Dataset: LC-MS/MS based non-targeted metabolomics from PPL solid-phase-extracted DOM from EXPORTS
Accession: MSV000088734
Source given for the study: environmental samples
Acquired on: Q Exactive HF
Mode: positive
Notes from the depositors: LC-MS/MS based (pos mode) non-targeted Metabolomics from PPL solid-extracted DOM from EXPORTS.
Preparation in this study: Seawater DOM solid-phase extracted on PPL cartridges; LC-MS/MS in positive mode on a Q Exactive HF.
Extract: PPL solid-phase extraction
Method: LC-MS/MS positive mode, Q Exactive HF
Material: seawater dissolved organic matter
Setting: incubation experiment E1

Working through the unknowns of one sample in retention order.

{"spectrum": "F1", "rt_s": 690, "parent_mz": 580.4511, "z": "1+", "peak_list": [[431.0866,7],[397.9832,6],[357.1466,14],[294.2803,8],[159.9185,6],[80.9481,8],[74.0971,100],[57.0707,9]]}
Small ions: 74.0971 C4H12N+. Ranked ion formulas (unconfirmed): C41H58NO+ 0.28. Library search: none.

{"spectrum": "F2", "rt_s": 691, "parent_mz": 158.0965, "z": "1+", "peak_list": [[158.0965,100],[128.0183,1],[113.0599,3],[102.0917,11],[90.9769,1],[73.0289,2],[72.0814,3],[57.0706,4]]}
The ion is C11H12N+. May be an in-source fragment.

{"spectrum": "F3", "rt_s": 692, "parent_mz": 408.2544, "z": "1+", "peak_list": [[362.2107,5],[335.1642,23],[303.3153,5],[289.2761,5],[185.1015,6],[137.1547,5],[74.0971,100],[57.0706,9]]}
Small ions: 74.0971 C4H12N+. Ranked ion formulas (unconfirmed): C26H34NO3+ 0.30. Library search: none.

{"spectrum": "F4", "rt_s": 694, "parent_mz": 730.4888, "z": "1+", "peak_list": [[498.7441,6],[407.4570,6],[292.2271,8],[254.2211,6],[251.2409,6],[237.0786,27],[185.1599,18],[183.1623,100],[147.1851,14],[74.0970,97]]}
Ranked ion formulas (unconfirmed): C42H68NO9+ 0.58. If right, neutral C42H67NO9, [M+H]+. Assuming C42H68NO9+: main product ions: 292.2271 C18H30NO2+, 74.0970 C4H12N+. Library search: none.

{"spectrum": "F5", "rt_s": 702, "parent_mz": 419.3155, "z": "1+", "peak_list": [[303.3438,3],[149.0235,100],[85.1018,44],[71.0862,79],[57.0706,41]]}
Ion C26H43O4+, likely [M+H]+ of C26H42O4; structure open. Estimated probability 0.98.
Ranked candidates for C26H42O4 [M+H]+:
- Diisononyl phthalate, CC(C)CCCCCCOC(=O)c1ccccc1C(=O)OCCCCCCC(C)C, p=0.30
- Bis(3,5,5-trimethylhexyl) phthalate, CC(CCOC(=O)c1ccccc1C(=O)OCCC(C)CC(C)(C)C)CC(C)(C)C, p=0.05
- bis(2,4-dimethylheptyl) benzene-1,2-dicarboxylate, CCCC(C)CC(C)COC(=O)c1ccccc1C(=O)OCC(C)CC(C)CCC, p=0.03
- other, p=0.62
Peak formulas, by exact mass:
- 57.0706: C4H9+
- 71.0862: C5H11+
- 85.1018: C6H13+
- 149.0235: C8H5O3+

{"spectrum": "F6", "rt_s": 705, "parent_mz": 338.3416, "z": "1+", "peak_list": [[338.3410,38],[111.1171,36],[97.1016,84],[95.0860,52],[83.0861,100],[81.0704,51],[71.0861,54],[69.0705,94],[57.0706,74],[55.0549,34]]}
Ion C22H44NO+, likely [M+H]+ of C22H43NO; structure open. Estimated probability 0.94.
Peak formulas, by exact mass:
- 55.0549: C4H7+
- 57.0706: C4H9+
- 69.0705: C5H9+
- 71.0861: C5H11+
- 81.0704: C6H9+
- 83.0861: C6H11+
- 95.0860: C7H11+
- 97.1016: C7H13+
- 111.1171: C8H15+
- 338.3410: precursor

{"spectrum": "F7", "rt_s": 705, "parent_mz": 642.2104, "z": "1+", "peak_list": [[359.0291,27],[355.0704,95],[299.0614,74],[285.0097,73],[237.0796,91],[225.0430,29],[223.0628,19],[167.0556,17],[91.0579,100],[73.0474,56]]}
Likely siloxane background ion. Estimated probability 0.95.

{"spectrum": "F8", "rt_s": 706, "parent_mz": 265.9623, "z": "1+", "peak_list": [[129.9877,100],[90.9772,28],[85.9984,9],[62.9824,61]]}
Likely inorganic or metal-containing ion. Estimated probability 0.80.

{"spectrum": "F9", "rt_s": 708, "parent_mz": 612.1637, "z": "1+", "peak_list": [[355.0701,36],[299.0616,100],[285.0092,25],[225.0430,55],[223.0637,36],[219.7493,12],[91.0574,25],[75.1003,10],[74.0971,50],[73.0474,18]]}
Likely siloxane background ion. Estimated probability 0.95.

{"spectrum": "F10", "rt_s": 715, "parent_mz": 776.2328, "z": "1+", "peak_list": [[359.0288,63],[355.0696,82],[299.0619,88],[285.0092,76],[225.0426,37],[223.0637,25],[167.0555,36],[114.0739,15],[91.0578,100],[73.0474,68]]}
Likely siloxane background ion. Estimated probability 0.95.

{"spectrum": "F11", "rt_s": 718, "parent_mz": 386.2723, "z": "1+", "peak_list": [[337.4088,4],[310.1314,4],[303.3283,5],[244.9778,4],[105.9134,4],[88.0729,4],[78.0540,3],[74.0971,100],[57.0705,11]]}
Ranked ion formulas (unconfirmed): C21H40NO3S+ 0.60. If right, neutral C21H39NO3S, [M+H]+. Assuming C21H40NO3S+: main product ions: 74.0971 C4H12N+, 57.0705 C4H9+. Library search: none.

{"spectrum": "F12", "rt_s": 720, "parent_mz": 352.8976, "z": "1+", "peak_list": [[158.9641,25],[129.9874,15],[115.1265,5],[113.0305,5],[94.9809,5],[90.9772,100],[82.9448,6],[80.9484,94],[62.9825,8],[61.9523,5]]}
Likely inorganic or metal-containing ion. Estimated probability 0.80.

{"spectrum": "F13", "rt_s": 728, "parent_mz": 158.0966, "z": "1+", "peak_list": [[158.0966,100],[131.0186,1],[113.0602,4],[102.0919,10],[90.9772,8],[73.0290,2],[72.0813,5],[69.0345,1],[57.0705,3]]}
Tentative composition C11H12N+. May be an in-source fragment.

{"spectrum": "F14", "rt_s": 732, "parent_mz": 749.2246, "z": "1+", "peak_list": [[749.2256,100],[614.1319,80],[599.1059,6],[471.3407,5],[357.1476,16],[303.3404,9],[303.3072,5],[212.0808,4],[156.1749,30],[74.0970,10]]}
Small ions: 156.1749 C10H22N+, 74.0970 C4H12N+. No formula scored well. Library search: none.

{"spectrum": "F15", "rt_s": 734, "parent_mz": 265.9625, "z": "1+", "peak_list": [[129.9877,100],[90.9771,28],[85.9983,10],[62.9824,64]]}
Likely inorganic or metal-containing ion. Estimated probability 0.80.

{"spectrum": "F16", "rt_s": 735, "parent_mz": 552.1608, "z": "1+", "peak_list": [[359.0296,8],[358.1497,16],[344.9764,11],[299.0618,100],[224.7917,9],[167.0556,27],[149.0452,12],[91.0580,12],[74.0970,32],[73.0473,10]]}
Likely siloxane background ion. Estimated probability 0.95.

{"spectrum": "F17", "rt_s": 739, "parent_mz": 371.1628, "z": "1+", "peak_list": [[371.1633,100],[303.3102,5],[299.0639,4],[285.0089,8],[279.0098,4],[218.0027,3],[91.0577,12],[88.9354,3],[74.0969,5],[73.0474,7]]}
Likely siloxane background ion. This scan alone may not settle the call. Estimated probability 0.93.

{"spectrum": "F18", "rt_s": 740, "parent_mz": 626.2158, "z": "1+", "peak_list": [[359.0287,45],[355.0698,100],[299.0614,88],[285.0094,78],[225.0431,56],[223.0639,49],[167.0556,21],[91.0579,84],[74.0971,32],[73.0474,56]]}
Likely siloxane background ion. Estimated probability 0.95.

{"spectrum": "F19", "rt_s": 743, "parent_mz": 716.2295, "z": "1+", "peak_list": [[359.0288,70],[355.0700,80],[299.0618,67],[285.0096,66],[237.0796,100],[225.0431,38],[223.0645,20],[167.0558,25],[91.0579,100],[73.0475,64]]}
Likely siloxane background ion. Estimated probability 0.95.

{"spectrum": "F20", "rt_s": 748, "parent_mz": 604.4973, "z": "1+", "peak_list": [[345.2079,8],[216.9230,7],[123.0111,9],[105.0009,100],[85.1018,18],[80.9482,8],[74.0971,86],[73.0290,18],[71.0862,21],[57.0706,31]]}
Tentative composition C34H70NO5S+. Estimated probability 0.64.
Peak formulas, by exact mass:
- 57.0706: C4H9+
- 71.0862: C5H11+
- 73.0290: C3H5O2+
- 85.1018: C6H13+
- 105.0009: C3H5O2S+
- 123.0111: C3H7O3S+

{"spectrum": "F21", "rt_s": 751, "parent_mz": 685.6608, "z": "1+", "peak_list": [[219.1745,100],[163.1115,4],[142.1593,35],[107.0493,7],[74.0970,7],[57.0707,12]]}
Ranked ion formulas (unconfirmed): C45H85N2O2+ 0.87. If right, neutral C45H84N2O2, [M+H]+. Assuming C45H85N2O2+: main product ions: 219.1745 C15H23O+, 142.1593 C9H20N+, 107.0493 C7H7O+, 74.0970 C4H12N+, 57.0707 C4H9+. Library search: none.

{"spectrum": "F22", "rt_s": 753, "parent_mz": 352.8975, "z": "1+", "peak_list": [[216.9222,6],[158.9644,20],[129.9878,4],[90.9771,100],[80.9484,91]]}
Likely inorganic or metal-containing ion. Estimated probability 0.80.

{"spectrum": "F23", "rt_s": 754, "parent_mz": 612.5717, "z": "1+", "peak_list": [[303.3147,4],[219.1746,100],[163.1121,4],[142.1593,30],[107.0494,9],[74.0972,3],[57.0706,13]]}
Ranked ion formulas (unconfirmed): C41H74NO2+ 0.89. Assuming C41H74NO2+: main product ions: 219.1746 C15H23O+, 163.1121 C11H15O+, 142.1593 C9H20N+, 107.0494 C7H7O+, 57.0706 C4H9+. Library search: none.

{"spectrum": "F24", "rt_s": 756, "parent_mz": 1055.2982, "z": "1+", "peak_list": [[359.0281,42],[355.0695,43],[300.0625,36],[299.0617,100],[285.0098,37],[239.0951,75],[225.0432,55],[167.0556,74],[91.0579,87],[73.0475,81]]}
Likely siloxane background ion. Estimated probability 0.95.

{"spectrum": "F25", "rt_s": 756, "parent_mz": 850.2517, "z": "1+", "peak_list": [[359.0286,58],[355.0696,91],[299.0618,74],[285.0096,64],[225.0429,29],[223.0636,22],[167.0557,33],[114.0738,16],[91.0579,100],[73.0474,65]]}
Likely siloxane background ion. Estimated probability 0.95.

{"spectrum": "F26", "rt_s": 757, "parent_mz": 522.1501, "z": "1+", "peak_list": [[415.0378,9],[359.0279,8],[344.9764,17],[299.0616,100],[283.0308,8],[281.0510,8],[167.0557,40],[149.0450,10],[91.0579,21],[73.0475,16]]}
Likely siloxane background ion. Estimated probability 0.95.

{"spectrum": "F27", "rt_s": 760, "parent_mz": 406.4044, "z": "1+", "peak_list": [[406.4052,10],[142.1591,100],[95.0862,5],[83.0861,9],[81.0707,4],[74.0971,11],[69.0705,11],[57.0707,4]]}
The ion is C27H52NO+. Estimated probability 0.97.
Ranked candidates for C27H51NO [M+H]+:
- N-nonyloctadeca-9,12-dienamide, CCCCCC=CCC=CCCCCCCCC(=O)NCCCCCCCCC, p=0.11
- other, p=0.89
Peak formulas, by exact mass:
- 57.0707: C4H9+
- 69.0705: C5H9+
- 74.0971: C4H12N+
- 83.0861: C6H11+
- 95.0862: C7H11+
- 142.1591: C9H20N+
- 406.4052: precursor

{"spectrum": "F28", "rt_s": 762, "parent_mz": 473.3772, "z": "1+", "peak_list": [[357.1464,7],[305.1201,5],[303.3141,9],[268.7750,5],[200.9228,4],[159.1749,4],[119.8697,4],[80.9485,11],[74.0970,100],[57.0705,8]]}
Small ions: 74.0970 C4H12N+, 57.0705 C4H9+. Ranked ion formulas (unconfirmed): C26H53N2O3S+ 0.14. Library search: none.

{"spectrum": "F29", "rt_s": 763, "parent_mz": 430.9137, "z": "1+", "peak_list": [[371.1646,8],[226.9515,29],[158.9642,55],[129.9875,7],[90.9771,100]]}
Probably not a sample metabolite as such: salt cluster ion, C6H6O12Na7+. Estimated probability 0.84.

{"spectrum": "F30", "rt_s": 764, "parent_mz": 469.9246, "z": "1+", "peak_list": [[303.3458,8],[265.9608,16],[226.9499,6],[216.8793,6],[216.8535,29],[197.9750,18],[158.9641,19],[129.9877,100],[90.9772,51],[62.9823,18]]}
Likely inorganic or metal-containing ion. Estimated probability 0.80.
